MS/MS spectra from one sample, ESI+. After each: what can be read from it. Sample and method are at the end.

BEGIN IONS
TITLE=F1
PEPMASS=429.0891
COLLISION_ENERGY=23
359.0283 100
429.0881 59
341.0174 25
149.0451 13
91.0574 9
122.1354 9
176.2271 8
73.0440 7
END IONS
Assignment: Reads as siloxane background ion. RT 25.4 min.

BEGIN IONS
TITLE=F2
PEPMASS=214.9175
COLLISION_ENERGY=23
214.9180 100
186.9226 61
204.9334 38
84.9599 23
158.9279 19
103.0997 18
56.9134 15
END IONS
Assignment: Reads as inorganic or metal-containing ion. RT 25.4 min.

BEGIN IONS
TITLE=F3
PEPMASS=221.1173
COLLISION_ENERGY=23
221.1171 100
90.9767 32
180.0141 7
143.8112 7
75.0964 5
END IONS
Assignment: Ion formula probably C13H17O3+. RT 25.4 min.

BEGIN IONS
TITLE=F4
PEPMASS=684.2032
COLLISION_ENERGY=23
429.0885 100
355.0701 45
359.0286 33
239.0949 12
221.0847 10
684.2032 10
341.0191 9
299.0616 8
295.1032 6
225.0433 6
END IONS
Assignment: Reads as siloxane background ion. RT 25.3 min.

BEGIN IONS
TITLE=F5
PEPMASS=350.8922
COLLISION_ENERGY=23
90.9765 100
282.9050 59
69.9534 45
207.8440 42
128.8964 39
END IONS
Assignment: Reads as inorganic or metal-containing ion. RT 25.4 min.

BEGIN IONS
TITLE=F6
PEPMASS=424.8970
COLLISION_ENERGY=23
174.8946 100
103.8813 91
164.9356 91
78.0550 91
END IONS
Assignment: Reads as inorganic or metal-containing ion. The spectrum may be mixed. RT 25.3 min.

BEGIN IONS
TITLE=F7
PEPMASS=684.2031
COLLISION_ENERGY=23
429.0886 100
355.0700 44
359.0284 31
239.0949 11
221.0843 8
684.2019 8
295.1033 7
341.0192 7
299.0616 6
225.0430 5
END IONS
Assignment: Reads as siloxane background ion. RT 25.5 min.

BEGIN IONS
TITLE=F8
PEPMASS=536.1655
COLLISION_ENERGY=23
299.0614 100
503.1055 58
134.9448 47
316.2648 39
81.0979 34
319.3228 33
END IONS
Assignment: Reads as siloxane background ion. This scan alone may not settle the call. RT 25.4 min.

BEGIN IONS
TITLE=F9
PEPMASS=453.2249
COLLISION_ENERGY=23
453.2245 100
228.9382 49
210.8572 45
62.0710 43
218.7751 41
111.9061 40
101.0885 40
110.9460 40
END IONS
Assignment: Ion formula probably C25H34NaO6+. This scan alone may not settle the call. Some main peaks are unassigned, so the spectrum may be mixed. RT 25.4 min.

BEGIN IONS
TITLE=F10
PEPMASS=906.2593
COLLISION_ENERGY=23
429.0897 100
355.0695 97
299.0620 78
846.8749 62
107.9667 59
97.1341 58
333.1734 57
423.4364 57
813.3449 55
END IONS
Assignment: Reads as siloxane background ion. This scan alone may not settle the call. RT 25.4 min.

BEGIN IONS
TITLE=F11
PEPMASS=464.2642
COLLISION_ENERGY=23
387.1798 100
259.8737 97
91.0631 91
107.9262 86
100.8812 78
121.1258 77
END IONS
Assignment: Ion formula probably C25H38NO7+. Some main peaks are unassigned, so the spectrum may be mixed. The spectrum may be mixed. RT 25.4 min.

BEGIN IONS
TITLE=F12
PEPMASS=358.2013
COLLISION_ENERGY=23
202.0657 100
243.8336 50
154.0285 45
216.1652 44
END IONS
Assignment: Ion formula probably C21H28NO4+. Some main peaks are unassigned, so the spectrum may be mixed. RT 25.4 min.

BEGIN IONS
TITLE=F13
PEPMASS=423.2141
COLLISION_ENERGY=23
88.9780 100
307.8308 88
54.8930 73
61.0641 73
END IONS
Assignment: Ion formula probably C19H36O8P+. RT 25.5 min.
Peak assignments: 61.0641: C3H9O+

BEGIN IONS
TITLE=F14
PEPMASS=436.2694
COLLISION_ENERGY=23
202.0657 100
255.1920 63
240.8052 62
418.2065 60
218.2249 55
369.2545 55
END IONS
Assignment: Ion formula probably C24H38NO6+. Some main peaks are unassigned, so the spectrum may be mixed. RT 25.4 min.

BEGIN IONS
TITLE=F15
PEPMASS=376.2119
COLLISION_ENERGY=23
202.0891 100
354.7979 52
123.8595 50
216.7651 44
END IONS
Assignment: Ion formula probably C21H30NO5+. This ion alone may not settle the call. Some main peaks are unassigned, so the spectrum may be mixed. RT 25.3 min.

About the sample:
Source: Homo sapiens
MS platform: Thermo Orbitrap Exploris 240
Sample metadata: material: cultured fibroblast cells; time: 48 hours post infection; treatment: mock infection; strain: HFF-hTERT fibroblasts; infection status: Uninfected
Data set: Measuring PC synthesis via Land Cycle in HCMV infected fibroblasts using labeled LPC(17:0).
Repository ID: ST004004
